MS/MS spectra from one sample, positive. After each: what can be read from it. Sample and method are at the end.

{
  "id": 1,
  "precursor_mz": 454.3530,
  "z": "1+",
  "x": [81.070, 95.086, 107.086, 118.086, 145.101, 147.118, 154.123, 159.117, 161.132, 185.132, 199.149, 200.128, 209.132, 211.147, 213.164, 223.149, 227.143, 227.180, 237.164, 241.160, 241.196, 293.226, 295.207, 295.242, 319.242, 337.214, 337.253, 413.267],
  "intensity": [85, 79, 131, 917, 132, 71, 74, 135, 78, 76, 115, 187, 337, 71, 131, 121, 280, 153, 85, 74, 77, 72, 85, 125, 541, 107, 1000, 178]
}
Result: Tentative composition C26H48NO5+. Confidence 0.56. Eluted at 4.4 min.
Peak assignments: m/z 81.070 C6H9+; m/z 95.086 C7H11+; m/z 107.086 C8H11+; m/z 145.101 C11H13+; m/z 154.123 C9H16NO+; m/z 159.117 C12H15+; m/z 161.132 C12H17+; m/z 185.132 C14H17+; m/z 199.149 C15H19+; m/z 200.128 C10H18NO3+; m/z 209.132 C16H17+; m/z 213.164 C16H21+; m/z 223.149 C17H19+; m/z 227.143 C16H19O+; m/z 227.180 C17H23+; m/z 237.164 C18H21+; m/z 241.196 C18H25+; m/z 337.253 C24H33O+

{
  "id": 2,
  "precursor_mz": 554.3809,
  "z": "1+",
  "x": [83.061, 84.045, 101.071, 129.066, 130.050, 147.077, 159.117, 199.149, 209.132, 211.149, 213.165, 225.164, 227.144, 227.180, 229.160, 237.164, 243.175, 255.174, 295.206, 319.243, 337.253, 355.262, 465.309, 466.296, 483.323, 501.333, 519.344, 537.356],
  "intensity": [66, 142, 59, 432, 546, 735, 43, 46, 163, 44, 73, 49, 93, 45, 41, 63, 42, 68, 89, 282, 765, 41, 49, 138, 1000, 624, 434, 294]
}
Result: Tentatively Gln-CA, CC(CCC(=O)NC(CCC(N)=O)C(=O)O)C1CCC2C3C(O)CC4CC(O)CCC4(C)C3CC(O)C12C (C29H48N2O7, [M+NH4]+). Class: Steroids and steroid derivatives. Confidence 0.63. Eluted at 3.5 min.
Peak assignments: m/z 83.061 C4H7N2+; m/z 84.045 C4H6NO+; m/z 101.071 C4H9N2O+; m/z 129.066 C5H9N2O2+; m/z 130.050 C5H8NO3+; m/z 147.077 C5H11N2O3+; m/z 159.117 C12H15+; m/z 199.149 C15H19+; m/z 209.132 C16H17+; m/z 211.149 C16H19+; m/z 225.164 C17H21+; m/z 227.144 C16H19O+; m/z 227.180 C17H23+; m/z 229.160 C16H21O+; m/z 237.164 C18H21+; m/z 243.175 C17H23O+; m/z 255.174 C18H23O+; m/z 295.206 C21H27O+; m/z 483.323 C29H43N2O4+ (loss of H9NO3); m/z 501.333 C29H45N2O5+ (loss of 2 H2O + NH3); m/z 519.344 C29H47N2O6+ (loss of H2O + NH3)
Ranked candidates for C29H48N2O7 [M+NH4]+: Gln-CA, CC(CCC(=O)NC(CCC(N)=O)C(=O)O)C1CCC2C3C(O)CC4CC(O)CCC4(C)C3CC(O)C12C, p=0.63; not listed, p=0.37

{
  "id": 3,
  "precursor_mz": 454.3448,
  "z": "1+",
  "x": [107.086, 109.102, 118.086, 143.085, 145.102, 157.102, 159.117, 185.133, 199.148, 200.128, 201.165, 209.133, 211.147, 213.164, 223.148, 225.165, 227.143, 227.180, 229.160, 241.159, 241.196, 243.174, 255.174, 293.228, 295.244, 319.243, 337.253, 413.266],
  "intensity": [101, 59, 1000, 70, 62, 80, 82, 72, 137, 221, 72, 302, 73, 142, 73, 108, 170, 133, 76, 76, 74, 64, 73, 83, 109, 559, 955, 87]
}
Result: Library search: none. Candidate ion formulas, none certain: C26H49NO3P+, score 0.10. By mass alone: 159.117 C12H15+, 145.102 C11H13+, 143.085 C11H11+, 118.086 C5H12NO2+, 109.102 C8H13+, 107.086 C8H11+. Eluted at 4.4 min.

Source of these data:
Instrument: Q Exactive
Preparation in this study: Bile acids coupled to amino acids using ethyl chloroformate and triethylamine with NaHCO3 or NaOH; mixtures analysed by positive mode LC-MS/MS on a Q Exactive.
Study design: Synthetic mixtures of conjugated bile acids were made by coupling eight bile acids with 22 amino acids. MS/MS spectra were acquired as reference standards for reverse metabolomics searches of public data.
Run type: standard
Material: synthetic conjugated bile acid mixture (bile acids CA, CDCA, DCA, HDCA, UDCA, aMCA, bMCA, gMCA with amino acids)
Method: Q Exactive, positive mode LC-MS/MS
Study: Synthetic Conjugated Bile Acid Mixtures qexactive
Keywords: bile acids, synthesis, standards
MassIVE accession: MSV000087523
